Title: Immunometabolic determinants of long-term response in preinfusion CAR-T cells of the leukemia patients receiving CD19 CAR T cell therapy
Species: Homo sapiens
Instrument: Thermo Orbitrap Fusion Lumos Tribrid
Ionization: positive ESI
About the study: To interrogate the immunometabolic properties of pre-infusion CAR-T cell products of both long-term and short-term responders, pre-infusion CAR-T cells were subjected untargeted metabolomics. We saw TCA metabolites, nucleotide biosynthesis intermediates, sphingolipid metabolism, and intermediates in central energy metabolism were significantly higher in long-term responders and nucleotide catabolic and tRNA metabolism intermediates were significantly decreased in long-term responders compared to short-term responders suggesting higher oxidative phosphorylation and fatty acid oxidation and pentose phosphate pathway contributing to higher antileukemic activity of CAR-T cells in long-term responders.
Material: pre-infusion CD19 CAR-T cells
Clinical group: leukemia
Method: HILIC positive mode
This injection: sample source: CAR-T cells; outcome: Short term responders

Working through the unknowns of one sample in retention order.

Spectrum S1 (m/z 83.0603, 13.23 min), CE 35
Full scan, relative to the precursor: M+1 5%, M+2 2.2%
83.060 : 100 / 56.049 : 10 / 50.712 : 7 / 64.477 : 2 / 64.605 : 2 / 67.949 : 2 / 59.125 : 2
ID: Composition C4H7N2+; not identified further. A better scan would help confirm this.

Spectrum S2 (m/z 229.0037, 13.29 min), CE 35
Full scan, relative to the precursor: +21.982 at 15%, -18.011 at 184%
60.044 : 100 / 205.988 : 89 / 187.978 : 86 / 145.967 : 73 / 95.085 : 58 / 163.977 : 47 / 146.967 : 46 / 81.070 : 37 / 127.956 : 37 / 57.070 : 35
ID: No formula scored well. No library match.

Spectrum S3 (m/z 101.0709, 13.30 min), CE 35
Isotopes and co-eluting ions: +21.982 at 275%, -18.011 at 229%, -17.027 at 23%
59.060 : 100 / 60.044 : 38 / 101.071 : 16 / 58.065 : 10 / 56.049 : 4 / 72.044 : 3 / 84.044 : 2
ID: Composition C4H9N2O+; not identified further. A better scan would help confirm this.
Peak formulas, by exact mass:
58.065 C3H8N+ (HNCO lost)
59.060 C2H7N2+ (C2H2O lost)
60.044 C2H6NO+ (C2H3N lost)
101.071 precursor

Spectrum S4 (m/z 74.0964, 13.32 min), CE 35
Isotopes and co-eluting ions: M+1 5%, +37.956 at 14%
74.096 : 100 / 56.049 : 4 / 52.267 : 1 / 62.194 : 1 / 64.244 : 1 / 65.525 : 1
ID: Tentative composition C4H12N+. A better scan would help confirm this.

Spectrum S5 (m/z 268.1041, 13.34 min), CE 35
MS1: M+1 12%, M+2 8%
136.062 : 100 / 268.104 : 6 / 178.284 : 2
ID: Composition C10H14N5O4+; not identified further. A better scan would help confirm this.
Peak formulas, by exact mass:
136.062 C5H6N5+
268.104 precursor
Structure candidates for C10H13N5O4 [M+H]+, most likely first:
2-(hydroxymethyl)-5-(2-imino-1H-purin-9-yl)oxolane-3,4-diol, N=c1nc2c(c[nH]1)ncn2C1OC(CO)C(O)C1O: 11%
Adenosine, Nc1ncnc2c1ncn2C1OC(CO)C(O)C1O: 7%
Nc1nncc2c1ncn2C1OC(CO)C(O)C1O: 3%
none of these: 79%

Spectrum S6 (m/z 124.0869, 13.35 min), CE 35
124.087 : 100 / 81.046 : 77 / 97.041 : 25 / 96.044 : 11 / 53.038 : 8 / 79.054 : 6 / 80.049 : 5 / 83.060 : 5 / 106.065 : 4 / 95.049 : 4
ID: Ion C6H10N3+, likely [M+H]+ of C6H9N3; structure open. The spectrum may be mixed.

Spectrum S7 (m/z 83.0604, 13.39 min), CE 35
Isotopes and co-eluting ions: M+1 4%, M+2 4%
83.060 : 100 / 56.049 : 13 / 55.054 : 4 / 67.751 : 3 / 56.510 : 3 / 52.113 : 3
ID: Composition C4H7N2+; not identified further. A better scan would help confirm this.

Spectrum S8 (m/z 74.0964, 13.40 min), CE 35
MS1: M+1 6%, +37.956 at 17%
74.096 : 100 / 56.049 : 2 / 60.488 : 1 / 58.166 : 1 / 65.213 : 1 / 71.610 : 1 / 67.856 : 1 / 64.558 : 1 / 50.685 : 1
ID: Tentative composition C4H12N+. A better scan would help confirm this.

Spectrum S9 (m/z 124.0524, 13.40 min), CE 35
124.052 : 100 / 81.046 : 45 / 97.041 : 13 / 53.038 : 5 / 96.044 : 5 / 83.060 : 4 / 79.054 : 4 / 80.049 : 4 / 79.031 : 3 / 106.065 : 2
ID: Losses from the precursor: HNCO to 81.046. Small ions: 96.044 C5H6NO+, 80.049 C5H6N+, 79.054 C6H7+, 53.038 C4H5+. Candidate ion formulas, none certain: C3H11NO2P+ (score 0.10, explains 50%). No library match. The spectrum may be mixed.

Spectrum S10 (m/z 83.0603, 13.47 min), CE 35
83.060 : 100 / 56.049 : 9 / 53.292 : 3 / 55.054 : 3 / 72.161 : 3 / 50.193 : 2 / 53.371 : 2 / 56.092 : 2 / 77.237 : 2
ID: Ion C4H7N2+, likely [M+H]+ of C4H6N2; structure open.

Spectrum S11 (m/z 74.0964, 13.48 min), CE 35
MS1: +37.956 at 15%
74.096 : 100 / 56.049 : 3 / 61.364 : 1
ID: Tentative composition C4H12N+. A better scan would help confirm this.

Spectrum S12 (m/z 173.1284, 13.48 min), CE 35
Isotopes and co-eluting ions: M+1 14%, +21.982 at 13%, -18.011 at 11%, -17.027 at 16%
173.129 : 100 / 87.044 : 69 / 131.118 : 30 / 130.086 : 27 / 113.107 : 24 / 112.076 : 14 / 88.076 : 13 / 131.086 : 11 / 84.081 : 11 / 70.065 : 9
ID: Tentatively 1-[4-(2-hydroxyethyl)piperazin-1-yl]ethanone, CC(=O)N1CCN(CCO)CC1 or a related isomer (C8H16N2O2, [M+H]+).
Peak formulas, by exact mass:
70.065 C4H8N+
84.081 C5H10N+ (C3H7NO2 lost)
87.044 C4H7O2+ (C4H10N2 lost)
88.076 C4H10NO+ (C4H7NO lost)
112.076 C6H10NO+ (C2H7NO lost)
113.107 C6H13N2+ (C2H4O2 lost)
130.086 C6H12NO2+ (C2H5N lost)
131.118 C6H15N2O+ (C2H2O lost)
173.129 precursor
Structure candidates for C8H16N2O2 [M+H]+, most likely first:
1-[4-(2-hydroxyethyl)piperazin-1-yl]ethanone, CC(=O)N1CCN(CCO)CC1: 40%
2-piperazin-1-ylethyl acetate, CC(=O)OCCN1CCNCC1: 11%
none of these: 49%

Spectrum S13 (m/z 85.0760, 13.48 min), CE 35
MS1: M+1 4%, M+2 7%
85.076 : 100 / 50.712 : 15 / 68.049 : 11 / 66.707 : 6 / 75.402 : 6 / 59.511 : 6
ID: Composition C4H9N2+; not identified further. A better scan would help confirm this.

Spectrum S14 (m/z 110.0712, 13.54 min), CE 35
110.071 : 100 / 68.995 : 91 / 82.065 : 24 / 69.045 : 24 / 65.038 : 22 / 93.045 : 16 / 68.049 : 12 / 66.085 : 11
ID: Ion C5H8N3+, likely [M+H]+ of C5H7N3; structure open.

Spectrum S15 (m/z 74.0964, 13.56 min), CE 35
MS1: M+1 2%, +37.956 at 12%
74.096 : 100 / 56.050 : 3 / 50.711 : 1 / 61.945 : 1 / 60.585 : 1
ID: Composition C4H12N+; not identified further. A better scan would help confirm this.
